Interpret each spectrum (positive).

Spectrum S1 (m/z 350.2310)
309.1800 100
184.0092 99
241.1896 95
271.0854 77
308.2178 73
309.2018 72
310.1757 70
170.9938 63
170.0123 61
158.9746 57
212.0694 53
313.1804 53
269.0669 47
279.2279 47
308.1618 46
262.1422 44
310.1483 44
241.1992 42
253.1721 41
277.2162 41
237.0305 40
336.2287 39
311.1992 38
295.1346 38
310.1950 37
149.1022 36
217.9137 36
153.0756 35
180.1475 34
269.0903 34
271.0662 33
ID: Tentative composition C18H33NNaO4+. tR 5.9 min.

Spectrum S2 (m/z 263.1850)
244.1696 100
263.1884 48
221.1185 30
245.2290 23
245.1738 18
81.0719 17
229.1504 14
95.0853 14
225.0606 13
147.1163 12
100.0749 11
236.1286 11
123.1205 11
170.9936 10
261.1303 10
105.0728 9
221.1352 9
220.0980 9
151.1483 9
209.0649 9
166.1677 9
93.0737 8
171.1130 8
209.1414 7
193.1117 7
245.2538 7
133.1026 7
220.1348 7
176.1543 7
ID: No confident formula. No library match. tR 5.8 min.

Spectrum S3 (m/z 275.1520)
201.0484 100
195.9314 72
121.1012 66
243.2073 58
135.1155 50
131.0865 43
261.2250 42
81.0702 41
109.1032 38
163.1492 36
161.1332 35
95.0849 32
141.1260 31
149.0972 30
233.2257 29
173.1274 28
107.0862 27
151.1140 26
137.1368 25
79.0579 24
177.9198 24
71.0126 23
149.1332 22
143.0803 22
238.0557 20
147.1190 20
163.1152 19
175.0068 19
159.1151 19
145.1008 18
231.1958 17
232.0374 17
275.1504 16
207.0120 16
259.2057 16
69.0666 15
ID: Small ions: 163.1492 C12H19+, 149.1332 C11H17+, 145.1008 C11H13+, 131.0865 C10H11+, 121.1012 C9H13+, 107.0862 C8H11+, 81.0702 C6H9+, 71.0126 C3H3O2+. No confident formula. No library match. tR 5.9 min.

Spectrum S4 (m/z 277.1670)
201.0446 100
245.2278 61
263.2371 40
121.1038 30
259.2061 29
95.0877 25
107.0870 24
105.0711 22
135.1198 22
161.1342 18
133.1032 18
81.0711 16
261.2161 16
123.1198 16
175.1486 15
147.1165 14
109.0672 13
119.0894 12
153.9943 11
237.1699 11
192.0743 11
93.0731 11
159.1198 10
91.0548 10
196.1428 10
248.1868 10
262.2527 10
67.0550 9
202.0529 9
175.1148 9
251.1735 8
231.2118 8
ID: Small ions: 147.1165 C11H15+, 91.0548 C7H7+, 67.0550 C5H7+. No confident formula. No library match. tR 5.8 min.

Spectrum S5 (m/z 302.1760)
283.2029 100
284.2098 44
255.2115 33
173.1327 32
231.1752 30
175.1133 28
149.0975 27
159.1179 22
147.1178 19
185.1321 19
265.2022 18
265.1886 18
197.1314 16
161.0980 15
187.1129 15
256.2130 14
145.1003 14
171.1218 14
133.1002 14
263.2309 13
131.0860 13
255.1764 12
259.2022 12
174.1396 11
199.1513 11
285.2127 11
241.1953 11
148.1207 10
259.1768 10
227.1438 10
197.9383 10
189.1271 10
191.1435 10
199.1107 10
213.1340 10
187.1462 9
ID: Tentative composition C18H24NO3+. tR 5.7 min.

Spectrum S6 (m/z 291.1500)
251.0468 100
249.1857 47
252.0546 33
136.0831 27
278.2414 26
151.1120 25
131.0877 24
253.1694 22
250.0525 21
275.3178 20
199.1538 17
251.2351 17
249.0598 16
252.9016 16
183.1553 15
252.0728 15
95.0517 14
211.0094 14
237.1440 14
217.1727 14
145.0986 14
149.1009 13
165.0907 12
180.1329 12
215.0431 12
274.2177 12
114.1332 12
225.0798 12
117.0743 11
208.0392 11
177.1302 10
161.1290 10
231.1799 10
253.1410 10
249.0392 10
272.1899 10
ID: Small ions: 161.1290 C7H17N2O2+, 151.1120 C10H15O+. No confident formula. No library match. tR 5.9 min.

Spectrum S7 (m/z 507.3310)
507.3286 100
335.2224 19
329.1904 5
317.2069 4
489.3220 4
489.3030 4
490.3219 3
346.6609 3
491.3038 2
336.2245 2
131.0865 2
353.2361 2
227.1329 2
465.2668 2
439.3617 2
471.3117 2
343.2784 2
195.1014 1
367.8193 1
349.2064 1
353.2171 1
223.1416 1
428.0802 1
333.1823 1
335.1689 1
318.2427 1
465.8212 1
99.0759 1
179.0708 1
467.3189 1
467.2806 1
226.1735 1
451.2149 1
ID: Mass differences fit H2O to 489.3220. Small ions: 131.0865 C10H11+. No confident formula. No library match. tR 5.7 min.

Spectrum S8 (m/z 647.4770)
184.0736 100 C5H15NO4P+
335.1522 91 C17H24N2O3P+
352.1779 75
353.1678 37
354.1734 23
336.1534 13
351.1494 12
337.1541 10
337.1381 10
155.9985 9
86.0966 9 C5H12N+
158.0072 9
184.0239 9
170.9928 8
631.4214 8
170.0142 7
184.0336 7
185.0104 6
239.0602 6
237.0442 5
307.0244 5
350.2162 5
350.1933 5
333.1389 5
279.0916 5
225.0427 5 C9H10N2O3P+
350.1681 5
630.4249 5
211.0323 5
351.2059 5
186.0477 5
632.4030 5
328.1507 5
629.4517 4
225.0821 4
353.1323 4
ID: A weak lead: PC O-26:3, C34H64NO7P, [M+NH4]+. tR 5.8 min.

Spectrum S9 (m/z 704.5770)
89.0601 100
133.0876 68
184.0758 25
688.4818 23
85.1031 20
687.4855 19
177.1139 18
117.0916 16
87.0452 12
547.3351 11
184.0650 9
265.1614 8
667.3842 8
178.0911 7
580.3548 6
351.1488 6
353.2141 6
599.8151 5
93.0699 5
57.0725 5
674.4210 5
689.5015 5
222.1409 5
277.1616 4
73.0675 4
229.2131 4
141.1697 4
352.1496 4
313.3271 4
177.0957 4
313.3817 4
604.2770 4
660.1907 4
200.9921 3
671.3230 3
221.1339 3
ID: Small ions: 117.0916 C6H13O2+, 89.0601 C4H9O2+. Often a marker: 89.0601 (polyethylene glycol unit); isomers are possible. No confident formula. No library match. tR 6.0 min.

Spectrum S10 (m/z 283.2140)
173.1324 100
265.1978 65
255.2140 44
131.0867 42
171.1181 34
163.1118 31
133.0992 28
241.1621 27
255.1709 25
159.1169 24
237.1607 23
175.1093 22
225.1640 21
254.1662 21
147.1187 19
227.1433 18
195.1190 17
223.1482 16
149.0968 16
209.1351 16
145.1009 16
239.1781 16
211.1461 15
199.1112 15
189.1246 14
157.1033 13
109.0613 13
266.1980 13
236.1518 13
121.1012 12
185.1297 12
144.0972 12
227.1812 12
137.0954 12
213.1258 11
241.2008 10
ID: Small ions: 173.1324 C13H17+, 159.1169 C12H15+, 145.1009 C11H13+, 121.1012 C9H13+. No confident formula. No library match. tR 5.7 min.

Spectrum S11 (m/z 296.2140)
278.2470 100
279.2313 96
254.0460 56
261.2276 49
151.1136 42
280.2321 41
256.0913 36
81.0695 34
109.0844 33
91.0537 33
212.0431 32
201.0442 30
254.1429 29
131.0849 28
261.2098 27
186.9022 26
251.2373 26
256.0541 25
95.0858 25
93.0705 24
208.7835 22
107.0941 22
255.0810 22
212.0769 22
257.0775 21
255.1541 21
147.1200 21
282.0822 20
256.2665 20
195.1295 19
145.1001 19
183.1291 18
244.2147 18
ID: Small ions: 95.0858 C7H11+, 93.0705 C7H9+, 91.0537 C7H7+, 81.0695 C6H9+. Often a marker: 91.0537 (benzyl or tropylium); isomers are possible. No confident formula. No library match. tR 5.9 min.

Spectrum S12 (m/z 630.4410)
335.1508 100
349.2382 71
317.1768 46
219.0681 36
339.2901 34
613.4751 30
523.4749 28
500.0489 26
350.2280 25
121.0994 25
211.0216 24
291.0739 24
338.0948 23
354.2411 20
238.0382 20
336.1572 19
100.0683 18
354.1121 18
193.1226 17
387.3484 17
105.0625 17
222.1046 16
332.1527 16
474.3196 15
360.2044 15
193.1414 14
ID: Candidate ion formulas, none certain: C34H64NO7S+, score 0.58. If C34H64NO7S+: main product ions: 523.4749 C33H63O4+, 387.3484 C23H47O4+, 349.2382 C21H33O4+, 339.2901 C21H39O3+, 335.1508 C18H23O6+, 332.1527 C15H26NO5S+, 317.1768 C19H25O4+, 238.0382 C7H12NO6S+, 211.0216 C13H7OS+, 193.1226 C12H17O2+. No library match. tR 6.0 min.

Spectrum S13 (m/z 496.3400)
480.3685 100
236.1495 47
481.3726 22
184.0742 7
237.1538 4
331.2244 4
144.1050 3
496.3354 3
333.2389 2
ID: Composition C24H51NO7P+; not identified further. Much of the strong signal is not assigned to this ion. tR 5.9 min.

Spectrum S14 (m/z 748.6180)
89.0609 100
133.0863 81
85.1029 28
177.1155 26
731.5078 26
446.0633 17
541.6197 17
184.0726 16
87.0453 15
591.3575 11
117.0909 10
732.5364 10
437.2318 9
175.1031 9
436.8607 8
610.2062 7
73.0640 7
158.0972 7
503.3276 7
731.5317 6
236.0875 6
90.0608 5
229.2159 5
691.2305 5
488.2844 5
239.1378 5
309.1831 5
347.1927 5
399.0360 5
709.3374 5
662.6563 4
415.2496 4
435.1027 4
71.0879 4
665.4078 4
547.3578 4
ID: Small ions: 158.0972 C11H12N+, 133.0863 C6H13O3+. Often a marker: 133.0863 (polyethylene glycol unit); isomers are possible. No confident formula. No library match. tR 6.0 min.

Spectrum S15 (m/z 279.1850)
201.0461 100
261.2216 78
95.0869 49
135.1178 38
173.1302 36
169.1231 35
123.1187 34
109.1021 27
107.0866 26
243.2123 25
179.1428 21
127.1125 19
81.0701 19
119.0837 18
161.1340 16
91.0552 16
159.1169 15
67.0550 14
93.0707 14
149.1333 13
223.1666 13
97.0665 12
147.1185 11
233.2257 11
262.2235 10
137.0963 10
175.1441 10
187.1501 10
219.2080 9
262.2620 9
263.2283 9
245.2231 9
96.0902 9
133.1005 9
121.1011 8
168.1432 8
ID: Small ions: 159.1169 C12H15+, 149.1333 C11H17+, 135.1178 C10H15+, 127.1125 C8H15O+, 121.1011 C9H13+, 109.1021 C8H13+, 93.0707 C7H9+, 91.0552 C7H7+, 81.0701 C6H9+, 67.0550 C5H7+. Often a marker: 91.0552 (benzyl or tropylium); isomers are possible. No confident formula. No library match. tR 5.9 min.

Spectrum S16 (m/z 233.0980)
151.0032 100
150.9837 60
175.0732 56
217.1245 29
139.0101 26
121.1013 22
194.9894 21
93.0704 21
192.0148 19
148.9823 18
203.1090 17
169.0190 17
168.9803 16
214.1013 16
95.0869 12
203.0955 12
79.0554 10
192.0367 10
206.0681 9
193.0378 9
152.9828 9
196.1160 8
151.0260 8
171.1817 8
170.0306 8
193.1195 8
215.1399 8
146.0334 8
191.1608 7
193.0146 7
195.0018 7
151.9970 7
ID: Small ions: 121.1013 C9H13+. No confident formula. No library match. tR 5.8 min.

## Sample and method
Source: Lecanicillium psalliotae
Acquired on: Xevo TQ MS
Sample: medium: white rice; strain: H35
Dataset: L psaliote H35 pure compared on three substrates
